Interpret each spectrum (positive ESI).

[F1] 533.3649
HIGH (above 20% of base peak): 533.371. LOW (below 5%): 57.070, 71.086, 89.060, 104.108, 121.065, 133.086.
Tentatively CCCCCCCCCCOCCOCCOCCOCCOCCOCCOCCOCCO or a related isomer (C26H54O9, [M+Na]+). Another ion of the same compound would help confirm this. (p = 0.60).

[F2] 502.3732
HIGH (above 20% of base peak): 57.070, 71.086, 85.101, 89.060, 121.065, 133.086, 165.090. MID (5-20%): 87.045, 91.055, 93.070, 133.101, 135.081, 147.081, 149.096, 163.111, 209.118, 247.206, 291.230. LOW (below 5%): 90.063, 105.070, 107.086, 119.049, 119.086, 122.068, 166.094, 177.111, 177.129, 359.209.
Peaks explained: 121.065 C8H9O+, 85.101 C6H13+, 71.086 C5H11+. Tentatively CCCCCCCCCc1ccc(OCCOCCOCCOCCOCCOCCO)cc1 or a related isomer (C27H48O7, [M+NH4]+). Likely class: Benzene and substituted derivatives. (p = 0.51).
Structure candidates for C27H48O7 [M+NH4]+, most likely first: 21% CCCCCCC(C)(C)c1ccc(OCCOCCOCCOCCOCCOCCO)cc1 | 14% CCCCCCCCCc1ccc(OCCOCCOCCOCCOCCOCCO)cc1 | 65% not listed

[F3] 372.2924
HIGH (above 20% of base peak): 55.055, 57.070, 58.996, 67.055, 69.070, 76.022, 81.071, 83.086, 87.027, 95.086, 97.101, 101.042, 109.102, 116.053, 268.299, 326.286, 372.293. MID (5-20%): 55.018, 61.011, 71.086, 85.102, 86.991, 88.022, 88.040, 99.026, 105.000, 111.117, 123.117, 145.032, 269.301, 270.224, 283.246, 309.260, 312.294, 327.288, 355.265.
C21H42NO2S+; most likely C21H41NO2S as [M+H]+. No structure assigned. (p = 0.92).
Structure candidates for C21H41NO2S [M+H]+, most likely first: 20% CCCCCCCCCCCCCCCCCC1NC(C(=O)O)CS1 (in silico) | 80% not listed

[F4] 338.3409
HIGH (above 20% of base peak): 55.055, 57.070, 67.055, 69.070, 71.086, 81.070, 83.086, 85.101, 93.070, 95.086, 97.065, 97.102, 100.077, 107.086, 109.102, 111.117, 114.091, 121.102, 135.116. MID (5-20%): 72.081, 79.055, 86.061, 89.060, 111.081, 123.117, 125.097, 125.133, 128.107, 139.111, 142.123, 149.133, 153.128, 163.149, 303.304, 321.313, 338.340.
Mass differences fit H2O + NH3 to 303.304. Fragments: 97.102 C7H13+, 83.086 C6H11+, 69.070 C5H9+. C22H44NO+; most likely C22H43NO as [M+H]+. No structure assigned. (p = 0.93).

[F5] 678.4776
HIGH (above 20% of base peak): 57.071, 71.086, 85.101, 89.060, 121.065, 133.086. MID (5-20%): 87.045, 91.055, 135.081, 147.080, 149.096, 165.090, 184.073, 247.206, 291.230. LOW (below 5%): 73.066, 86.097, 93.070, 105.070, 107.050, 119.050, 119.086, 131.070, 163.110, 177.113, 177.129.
Tentatively CC(C)CCCCCCc1ccc(OCCOCCOCCOCCOCCOCCOCCOCCOCCOCCO)cc1 or a related isomer (C35H64O11, [M+NH4]+). Likely class: Phenol ethers. (p = 0.52).
Structure candidates for C35H64O11 [M+NH4]+, most likely first: 29% CCCCCCCCCc1ccc(OCCOCCOCCOCCOCCOCCOCCOCCOCCOCCO)cc1 | 14% CCCCCCC(C)(C)c1ccc(OCCOCCOCCOCCOCCOCCOCCOCCOCCOCCO)cc1 | 6% CC(C)C(C)CC(C)(C)c1ccc(OCCOCCOCCOCCOCCOCCOCCOCCOCCOCCO)cc1 | 3% CC(C)CCCCCCc1ccc(OCCOCCOCCOCCOCCOCCOCCOCCOCCOCCO)cc1 | 48% not listed

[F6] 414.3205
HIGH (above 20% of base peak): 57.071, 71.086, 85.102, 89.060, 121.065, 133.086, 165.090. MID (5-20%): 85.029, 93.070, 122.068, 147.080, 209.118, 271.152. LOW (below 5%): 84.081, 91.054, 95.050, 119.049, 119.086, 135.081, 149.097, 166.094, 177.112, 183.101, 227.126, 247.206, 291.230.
Fragments: 121.065 C8H9O+, 71.086 C5H11+. Tentatively nonoxynol 4, CCCCCCCCCc1ccc(OCCOCCOCCOCCO)cc1 or a related isomer (C23H40O5, [M+NH4]+). (p = 0.51).
Structure candidates for C23H40O5 [M+NH4]+, most likely first: 30% CCCCCCC(C)(C)c1ccc(OCCOCCOCCOCCO)cc1 | 15% nonoxynol 4, CCCCCCCCCc1ccc(OCCOCCOCCOCCO)cc1 | 55% not listed

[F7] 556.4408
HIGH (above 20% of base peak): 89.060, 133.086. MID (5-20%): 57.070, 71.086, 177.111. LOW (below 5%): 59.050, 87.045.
Fragments: 133.086 C6H13O3+, 89.060 C4H9O2+, 71.086 C5H11+. Likely Octaethylene glycol monododecyl ether, CCCCCCCCCCCCOCCOCCOCCOCCOCCOCCOCCOCCO or a close isomer (C28H58O9, [M+NH4]+). Likely class: Organooxygen compounds. (p = 0.71).
Structure candidates for C28H58O9 [M+NH4]+, most likely first: 71% Octaethylene glycol monododecyl ether, CCCCCCCCCCCCOCCOCCOCCOCCOCCOCCOCCOCCO | 29% not listed

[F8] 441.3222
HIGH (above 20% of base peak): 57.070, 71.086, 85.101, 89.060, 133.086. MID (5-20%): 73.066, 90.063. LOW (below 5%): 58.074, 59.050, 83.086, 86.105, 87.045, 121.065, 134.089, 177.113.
Fragments with one fitting formula: 89.060 C4H9O2+, 71.086 C5H11+, 57.070 C4H9+. Possible markers: 89.060 (polyethylene glycol unit). Tentative formulas, best first: C25H45O6+ (score 0.31, explains 81%).

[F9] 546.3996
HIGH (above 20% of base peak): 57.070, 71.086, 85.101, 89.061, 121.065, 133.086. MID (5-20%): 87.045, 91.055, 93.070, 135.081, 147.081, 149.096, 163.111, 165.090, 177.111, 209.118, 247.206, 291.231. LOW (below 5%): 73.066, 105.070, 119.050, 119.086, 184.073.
Main product ions: 121.065 C8H9O+, 85.101 C6H13+, 71.086 C5H11+, 57.070 C4H9+. [M+NH4]+ of C29H52O8; best candidate, uncertain: CCCCCCCCCc1ccc(OCCOCCOCCOCCOCCOCCOCCO)cc1. (p = 0.54).
Structure candidates for C29H52O8 [M+NH4]+, most likely first: 54% CCCCCCCCCc1ccc(OCCOCCOCCOCCOCCOCCOCCO)cc1 | 9% CCCCCCC(C)(C)c1ccc(OCCOCCOCCOCCOCCOCCOCCO)cc1 | 4% CCC(C)CCC(CC)c1ccc(OCCOCCOCCOCCOCCOCCOCCO)cc1 | 33% not listed

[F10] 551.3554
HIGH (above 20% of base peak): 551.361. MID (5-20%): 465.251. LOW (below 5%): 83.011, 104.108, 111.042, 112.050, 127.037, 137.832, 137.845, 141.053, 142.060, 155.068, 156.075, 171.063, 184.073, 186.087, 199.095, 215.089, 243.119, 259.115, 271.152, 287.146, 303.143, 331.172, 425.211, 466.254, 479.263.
Peaks explained: 215.089 C8H16NaO5+, 199.095 C8H16NaO4+, 171.063 C6H12NaO4+, 155.068 C6H12NaO3+, 127.037 C4H8NaO3+, 111.042 C4H8NaO2+. C29H52NaO8+; most likely C29H52O8 as [M+Na]+. No structure assigned. Likely class: Benzene and substituted derivatives. (p = 0.95).
Structure candidates for C29H52O8 [M+Na]+, most likely first: 48% CCCCCCC(C)(C)c1ccc(OCCOCCOCCOCCOCCOCCOCCO)cc1 | 3% CCC(C)(C)CC(C)(C)c1ccc(OCCOCCOCCOCCOCCOCCOCCO)cc1 (in silico) | 49% not listed

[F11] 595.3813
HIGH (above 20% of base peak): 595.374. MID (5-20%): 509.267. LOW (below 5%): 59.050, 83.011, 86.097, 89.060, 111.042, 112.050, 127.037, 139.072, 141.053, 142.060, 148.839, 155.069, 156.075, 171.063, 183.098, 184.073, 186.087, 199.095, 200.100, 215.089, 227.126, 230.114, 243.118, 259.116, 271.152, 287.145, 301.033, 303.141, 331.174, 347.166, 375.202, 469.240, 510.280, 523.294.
Fragments with one fitting formula: 89.060 C4H9O2+, 86.097 C5H12N+, 59.050 C3H7O+.

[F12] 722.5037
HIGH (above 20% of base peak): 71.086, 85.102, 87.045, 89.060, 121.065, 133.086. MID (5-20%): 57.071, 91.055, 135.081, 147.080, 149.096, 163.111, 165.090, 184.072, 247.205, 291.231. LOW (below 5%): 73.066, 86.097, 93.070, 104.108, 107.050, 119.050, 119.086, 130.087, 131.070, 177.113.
Fragment formulas: 133.086 C6H13O3+, 89.060 C4H9O2+, 71.086 C5H11+. Tentatively CCCCCCCCCc1ccc(OCCOCCOCCOCCOCCOCCOCCOCCOCCOCCOCCO)cc1 or a related isomer (C37H68O12, [M+NH4]+). Likely class: Phenol ethers. (p = 0.52).
Structure candidates for C37H68O12 [M+NH4]+, most likely first: 37% CCCCCCCCCc1ccc(OCCOCCOCCOCCOCCOCCOCCOCCOCCOCCOCCO)cc1 | 11% CCCCCCC(C)(C)c1ccc(OCCOCCOCCOCCOCCOCCOCCOCCOCCOCCOCCO)cc1 | 6% CCC(C)CCC(CC)c1ccc(OCCOCCOCCOCCOCCOCCOCCOCCOCCOCCOCCO)cc1 | 46% not listed

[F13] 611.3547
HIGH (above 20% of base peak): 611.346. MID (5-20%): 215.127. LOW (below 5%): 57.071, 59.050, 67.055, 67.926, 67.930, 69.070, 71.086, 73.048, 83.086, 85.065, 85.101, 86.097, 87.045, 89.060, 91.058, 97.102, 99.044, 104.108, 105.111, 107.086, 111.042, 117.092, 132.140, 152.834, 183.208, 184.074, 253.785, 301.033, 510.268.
Fragments with one fitting formula: 104.108 C5H14NO+, 69.070 C5H9+, 57.071 C4H9+. Possible markers: 104.108 (choline).

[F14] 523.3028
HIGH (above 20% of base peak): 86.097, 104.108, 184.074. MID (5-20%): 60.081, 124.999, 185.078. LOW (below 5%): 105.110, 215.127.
Fragments with one fitting formula: 104.108 C5H14NO+, 86.097 C5H12N+, 60.081 C3H10N+. Possible markers: 104.108 (choline).

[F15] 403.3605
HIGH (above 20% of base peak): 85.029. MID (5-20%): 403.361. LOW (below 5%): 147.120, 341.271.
Fragments with one fitting formula: 85.029 C4H5O2+. Tentative formulas, best first: C24H51O2S+ (score 0.08, explains 85%).

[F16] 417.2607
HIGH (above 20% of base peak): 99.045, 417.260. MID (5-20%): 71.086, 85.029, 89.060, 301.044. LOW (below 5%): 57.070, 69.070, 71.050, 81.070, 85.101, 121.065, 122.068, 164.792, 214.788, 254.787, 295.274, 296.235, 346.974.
Tentatively 2-[2-[2-[2-(2-decoxyethoxy)ethoxy]ethoxy]ethoxy]ethanol, CCCCCCCCCCOCCOCCOCCOCCOCCO or a related isomer (C20H42O6, [M+K]+). Another ion of the same compound would help confirm this. (p = 0.51).

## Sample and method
Source given for the study: Rattus norvegicus
Mass spectrometer: Thermo Q Exactive HF-X Orbitrap
Sample metadata: method: positive ion mode, reversed phase HSS T3; chromatography: Reversed phase; ACQUITY UPLC HSS T3 (100 x 2.1mm,1.8um); material: Rat H9C2 cell line
Study: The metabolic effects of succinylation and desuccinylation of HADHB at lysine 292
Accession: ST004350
